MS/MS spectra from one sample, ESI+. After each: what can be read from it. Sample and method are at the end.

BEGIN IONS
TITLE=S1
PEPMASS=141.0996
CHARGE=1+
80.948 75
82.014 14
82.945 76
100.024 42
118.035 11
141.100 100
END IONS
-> Ion formula probably C5H14N2NaO+. This ion alone may not settle the call. Some main peaks are unassigned, so the spectrum may be mixed. It comes off at 35 s.

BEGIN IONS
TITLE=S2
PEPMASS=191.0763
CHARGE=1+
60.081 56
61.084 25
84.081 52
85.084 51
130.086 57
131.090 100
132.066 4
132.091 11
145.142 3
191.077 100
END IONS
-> Formula: undetermined. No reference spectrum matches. It comes off at 36 s.

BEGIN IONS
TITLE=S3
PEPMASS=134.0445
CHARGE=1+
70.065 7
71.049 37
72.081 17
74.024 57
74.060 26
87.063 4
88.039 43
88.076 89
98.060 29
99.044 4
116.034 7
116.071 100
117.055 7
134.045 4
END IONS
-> Composition C4H8NO4+; not identified further. It comes off at 38 s.

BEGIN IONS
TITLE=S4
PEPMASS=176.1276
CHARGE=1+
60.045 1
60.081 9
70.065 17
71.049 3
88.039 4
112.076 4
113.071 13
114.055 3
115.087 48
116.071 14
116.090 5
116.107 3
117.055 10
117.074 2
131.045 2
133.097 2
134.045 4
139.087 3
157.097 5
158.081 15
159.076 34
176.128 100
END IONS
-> C8H18NO3+; most likely C8H17NO3 as [M+H]+. No structure assigned. It comes off at 40 s.

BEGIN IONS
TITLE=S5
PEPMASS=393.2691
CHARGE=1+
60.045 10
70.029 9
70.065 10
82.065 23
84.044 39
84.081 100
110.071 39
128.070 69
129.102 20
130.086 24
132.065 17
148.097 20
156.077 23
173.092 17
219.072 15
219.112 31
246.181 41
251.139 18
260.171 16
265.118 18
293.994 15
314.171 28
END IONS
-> Fragments with one fitting formula: 173.092 C7H13N2O3+, 156.077 C6H10N3O2+, 148.097 C6H14NO3+, 132.065 C5H10NO3+, 130.086 C6H12NO2+, 129.102 C6H13N2O+, 128.070 C6H10NO2+, 110.071 C5H8N3+, 84.081 C5H10N+, 84.044 C4H6NO+, 82.065 C5H8N+, 70.065 C4H8N+, 70.029 C3H4NO+, 60.045 C2H6NO+. Formula candidates: C17H37N4O6+ (70% of fragment height). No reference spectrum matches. It comes off at 41 s.

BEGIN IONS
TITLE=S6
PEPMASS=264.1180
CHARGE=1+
90.055 5 C3H8NO2+
132.077 100 C4H10N3O2+
132.102 31 C6H14NO2+
132.113 5 C5H14N3O+
264.119 42 C9H18N3O6+ precursor
END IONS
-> C9H18N3O6+; most likely C9H17N3O6 as [M+H]+. No structure assigned. Likely class: Carboxylic acids and derivatives. Confidence 0.89. It comes off at 41 s.
Ranked candidates for C9H17N3O6 [M+H]+: Creatine riboside, CN(CC(=O)O)C(N)=NC1OC(CO)C(O)C1O 0.50; CN(CC(=O)OC1OCC(O)C(O)C1O)C(=N)N (in silico) 0.03; other 0.47

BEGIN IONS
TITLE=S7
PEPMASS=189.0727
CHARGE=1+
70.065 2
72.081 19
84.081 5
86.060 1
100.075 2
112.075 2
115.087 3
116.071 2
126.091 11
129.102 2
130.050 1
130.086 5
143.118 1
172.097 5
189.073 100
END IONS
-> Fragments with one fitting formula: 130.050 C5H8NO3+, 116.071 C5H10NO2+, 115.087 C5H11N2O+, 112.075 C6H10NO+, 86.060 C4H8NO+. Formula: undetermined. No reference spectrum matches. It comes off at 42 s.

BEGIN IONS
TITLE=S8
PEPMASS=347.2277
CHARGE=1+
70.065 7 C4H8N+
72.081 5 C4H10N+
84.081 27 C5H10N+
86.096 12 C5H12N+
110.071 4
116.071 6 C5H10NO2+
124.112 4 C8H14N+
128.071 10 C6H10NO2+
129.102 36 C6H13N2O+
130.050 3
130.086 53 C6H12NO2+
136.062 6
147.113 89 C6H15N2O2+
158.081 8 C7H12NO3+
173.128 100 C8H17N2O2+
175.119 3
186.124 3
201.123 14 C9H17N2O3+
213.160 7 C11H21N2O2+
234.145 4
260.197 9 C12H26N3O3+
347.230 25 C15H31N4O5+ precursor
END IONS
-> [M+H]+ of C15H30N4O5; a weak lead is serylisoleucyllysine, CCC(C)C(NC(=O)C(N)CO)C(=O)NC(CCCCN)C(=O)O or something close to it. Likely class: Polypeptides. Confidence 0.52. It comes off at 43 s.
Ranked candidates for C15H30N4O5 [M+H]+: isoleucylseryllysine, CCC(C)C(N)C(=O)NC(CO)C(=O)NC(CCCCN)C(=O)O 0.13; Leu-Ser-Lys, CC(C)CC(N)C(=O)NC(CO)C(=O)NC(CCCCN)C(=O)O 0.09; serylisoleucyllysine, CCC(C)C(NC(=O)C(N)CO)C(=O)NC(CCCCN)C(=O)O 0.06; serylleucyllysine, CC(C)CC(NC(=O)C(N)CO)C(=O)NC(CCCCN)C(=O)O 0.05; other 0.67

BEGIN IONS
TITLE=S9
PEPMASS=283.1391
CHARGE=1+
84.081 18 C5H10N+
109.076 18 C6H9N2+
110.071 10 C5H8N3+
114.055 17 C5H8NO2+
124.087 18 C6H10N3+
126.103 17 C6H12N3+
136.076 56 C8H10NO+
148.112 7 C10H14N+
152.057 31
170.092 77 C7H12N3O2+
175.123 8 C11H15N2+
176.107 25 C11H14NO+
180.113 11 C9H14N3O+
197.140 9 C9H17N4O+
202.086 34
209.060 20
219.113 63
224.103 15 C10H14N3O3+
239.152 8
241.129 14 C10H17N4O3+
265.117 16
283.140 100 C12H19N4O4+ precursor
END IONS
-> Ion formula probably C12H19N4O4+. Confidence 0.59. It comes off at 44 s.
Ranked candidates for C12H18N4O4 [M+H]+: CC(=O)NCCC(=O)NC(Cc1cncn1C)C(=O)O (in silico) 0.12; other 0.88

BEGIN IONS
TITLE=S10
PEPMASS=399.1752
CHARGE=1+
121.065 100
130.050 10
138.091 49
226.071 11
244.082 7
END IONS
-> Fragments with one fitting formula: 138.091 C8H12NO+, 130.050 C5H8NO3+, 121.065 C8H9O+. Formula candidates: C18H27N2O8+ (93% of fragment height). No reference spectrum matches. It comes off at 47 s.

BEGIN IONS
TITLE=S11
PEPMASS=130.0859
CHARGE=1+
84.044 33 C4H6NO+
84.081 100 C5H10N+
130.086 54 C6H12NO2+ precursor
END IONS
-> [M+H]+ of C6H11NO2; best candidate, uncertain: Pipecolic acid, O=C(O)C1CCCCN1. Likely class: Carboxylic acids and derivatives. Confidence 0.70. It comes off at 51 s.
Ranked candidates for C6H11NO2 [M+H]+: Pipecolic acid, O=C(O)C1CCCCN1 0.70; other 0.30

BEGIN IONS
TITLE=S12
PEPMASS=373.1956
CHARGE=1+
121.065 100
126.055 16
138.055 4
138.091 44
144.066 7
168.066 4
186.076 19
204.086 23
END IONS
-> Formula candidates: C17H29N2O7+ (85% of fragment height). If C17H29N2O7+: assigned ions: 204.086 C8H14NO5+, 186.076 C8H12NO4+, 168.066 C8H10NO3+, 144.066 C6H10NO3+, 138.091 C8H12NO+, 138.055 C7H8NO2+, 126.055 C6H8NO2+, 121.065 C8H9O+. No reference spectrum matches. It comes off at 52 s.

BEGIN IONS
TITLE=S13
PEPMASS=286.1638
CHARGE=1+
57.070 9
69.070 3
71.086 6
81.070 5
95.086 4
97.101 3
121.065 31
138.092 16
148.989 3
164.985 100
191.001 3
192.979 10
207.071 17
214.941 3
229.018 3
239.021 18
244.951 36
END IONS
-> Ion formula probably C14H24NO5+. This spectrum alone may not be enough to confirm it. Some main peaks are unassigned, so the spectrum may be mixed. It comes off at 52 s.

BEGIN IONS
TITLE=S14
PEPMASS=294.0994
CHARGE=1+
81.070 9 C6H9+
84.081 4
91.054 9 C7H7+
109.065 10 C7H9O+
123.026 10 C7H7S+
129.102 7
137.060 72 C8H9O2+
147.113 4
154.086 4
155.070 100 C8H11O3+
155.987 6
218.933 4
219.935 11
220.002 14
220.934 14
234.018 31 C8H10O6S+•
238.013 10
258.079 19 C11H16NO4S+
259.062 17
276.090 6 C11H18NO5S+
277.074 26 C11H17O6S+
294.100 8 C11H20NO6S+ precursor
END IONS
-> Ion formula probably C11H20NO6S+. Confidence 0.88. It comes off at 55 s.

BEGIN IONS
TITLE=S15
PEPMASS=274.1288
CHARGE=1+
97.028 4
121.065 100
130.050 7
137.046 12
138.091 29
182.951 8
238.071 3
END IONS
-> Formula candidates: C13H16N5O2+ (63% of fragment height); C13H24NOS2+ (54% of fragment height). The first would be C13H15N5O2 as [M+H]+. If C13H16N5O2+: peaks explained: 138.091 C8H12NO+, 137.046 C5H5N4O+, 121.065 C8H9O+, 97.028 C5H5O2+. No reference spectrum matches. It comes off at 60 s.

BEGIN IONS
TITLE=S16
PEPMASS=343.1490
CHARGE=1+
84.081 47 C5H10N+
128.071 13 C6H10NO2+
130.086 13 C6H12NO2+
148.112 46 C10H14N+
164.985 9
165.139 12 C10H17N2+
176.107 30 C11H14NO+
200.108 31 C13H14NO+
202.087 32 C12H12NO2+
218.117 12 C13H16NO2+
219.113 95 C12H15N2O2+
221.010 12
236.128 11 C13H18NO3+
239.139 11 C12H19N2O3+
244.097 35 C14H14NO3+
244.951 35
261.123 100 C14H17N2O3+
263.139 14 C14H19N2O3+
265.118 90 C13H17N2O4+
279.135 15 C14H19N2O4+
290.750 8
307.129 61 C15H19N2O5+
END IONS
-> C15H23N2O7+; most likely C15H22N2O7 as [M+H]+. No structure assigned. Likely class: Carboxylic acids and derivatives. Confidence 0.89. It comes off at 69 s.

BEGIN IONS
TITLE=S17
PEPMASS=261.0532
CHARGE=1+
84.081 42 C5H10N+
86.096 100
88.039 15 C3H6NO2+
128.071 5 C6H10NO2+
129.102 24 C6H13N2O+
130.050 7 C5H8NO3+
130.086 17 C6H12NO2+
131.002 4
143.118 5
147.076 9 C5H11N2O3+
147.113 25
148.061 13 C5H10NO4+
149.012 12
157.061 4
174.022 11 C6H8NO3S+
186.985 7
197.038 10 C8H9N2O2S+
215.048 5 C8H11N2O3S+
223.048 7
233.001 5
243.043 47 C9H11N2O4S+
261.054 24 C9H13N2O5S+ precursor
END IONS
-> Ion formula probably C9H13N2O5S+. Confidence 0.54. It comes off at 78 s.

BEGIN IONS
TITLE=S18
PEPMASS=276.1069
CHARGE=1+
72.081 3
84.044 9 C4H6NO+
98.060 6 C5H8NO+
125.071 5
126.055 31 C6H8NO2+
138.055 100 C7H8NO2+
144.065 22 C6H10NO3+
168.066 14 C8H10NO3+
182.950 4
186.076 5 C8H12NO4+
205.038 4
END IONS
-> [M+H-H2O]+ of C11H19NO8, probably N-Acetylmuramic Acid, CC(=O)NC1C(O)OC(CO)C(O)C1OC(C)C(=O)O. Likely class: Organooxygen compounds. Confidence 0.76. It comes off at 84 s.
Ranked candidates: N-Acetylmuramic Acid, CC(=O)NC1C(O)OC(CO)C(O)C1OC(C)C(=O)O as [M+H-H2O]+ 0.76; CC(O)=NC1C2OCC(O2)C(O)C1OC(C)C(=O)O as [M+H]+ 0.13; other 0.11

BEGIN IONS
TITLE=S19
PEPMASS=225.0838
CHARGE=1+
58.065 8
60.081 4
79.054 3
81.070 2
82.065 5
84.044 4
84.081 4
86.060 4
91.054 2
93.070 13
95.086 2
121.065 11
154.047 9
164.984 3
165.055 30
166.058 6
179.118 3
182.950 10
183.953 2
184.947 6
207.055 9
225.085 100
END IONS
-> Ion formula probably C8H14N2NaO4+. This ion alone may not settle the call. It comes off at 85 s.

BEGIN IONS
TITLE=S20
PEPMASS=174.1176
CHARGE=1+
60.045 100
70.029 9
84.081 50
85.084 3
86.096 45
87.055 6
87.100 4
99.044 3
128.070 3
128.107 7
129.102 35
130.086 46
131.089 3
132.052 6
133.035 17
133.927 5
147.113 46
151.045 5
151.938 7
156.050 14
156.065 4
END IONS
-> Formula: undetermined. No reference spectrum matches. It comes off at 85 s.

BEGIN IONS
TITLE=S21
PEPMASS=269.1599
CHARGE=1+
84.081 4 C5H10N+
110.071 100 C5H8N3+
131.001 10
136.062 15
137.046 13 C5H5N4O+
138.066 6 C6H8N3O+
149.012 27
152.057 3
156.077 13 C6H10N3O2+
167.023 6
177.007 53
195.017 13
223.048 4
223.155 11 C11H19N4O+
251.150 11 C12H19N4O2+
269.161 12 C12H21N4O3+ precursor
END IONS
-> [M+H]+ of C12H20N4O3; a weak lead is Histidinyl-Isoleucine, CCC(C)C(NC(=O)C(N)Cc1c[nH]cn1)C(=O)O or something close to it. Likely class: Carboxylic acids and derivatives. Confidence 0.54. It comes off at 91 s.

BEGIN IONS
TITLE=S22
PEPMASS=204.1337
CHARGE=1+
60.045 4 C2H6NO+
71.049 3 C4H7O+
71.060 3 C3H7N2+
81.000 2
84.044 5 C4H6NO+
84.081 2 C5H10N+
86.096 8 C5H12N+
96.044 2 C5H6NO+
98.060 2 C5H8NO+
114.055 11 C5H8NO2+
126.055 14 C6H8NO2+
134.060 2
134.081 10 C5H12NO3+
138.055 7
140.107 4
144.066 9 C6H10NO3+
145.008 3
158.129 24 C7H16N3O+
163.018 8
181.029 4
186.076 2
204.134 100 C8H18N3O3+ precursor
END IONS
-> Ion formula probably C8H18N3O3+. Confidence 0.56. It comes off at 92 s.

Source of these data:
Organism: Panthera tigris
Mass spectrometer: Q Exactive
Material: feces
Extract: 50% methanol
Method: LC-MS/MS, Q Exactive, DDA
Project: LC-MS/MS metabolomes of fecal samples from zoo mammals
Tags: Feces
